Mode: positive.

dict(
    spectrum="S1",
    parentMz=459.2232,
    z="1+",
    msms={279.1590: (100, "C16H23O4+ (loss of C6H12O6)"), 205.1223: (49, "C13H17O2+"), 187.1119: (86, "C13H15O+"), 177.1277: (55, "C12H17O+"), 169.1011: (54, "C13H13+"), 159.1170: (100, "C12H15+"), 145.1012: (27, "C11H13+"), 117.0700: (32, "C9H9+"), 107.0497: (41, "C7H7O+"), 91.0548: (26, "C7H7+")}
)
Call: Best ion formula, uncertain: C22H35O10+. (p = 0.87). Retention 236 s.

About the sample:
Organism: Stachytarpheta cayennensis
MS platform: Q Exactive
Preparation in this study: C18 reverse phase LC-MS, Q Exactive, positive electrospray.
Latitude and longitude as deposited: 21.64 N, 158.07 W
Method: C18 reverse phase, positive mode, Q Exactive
Extract: methanol-water (4:1)
Material: plant
Project: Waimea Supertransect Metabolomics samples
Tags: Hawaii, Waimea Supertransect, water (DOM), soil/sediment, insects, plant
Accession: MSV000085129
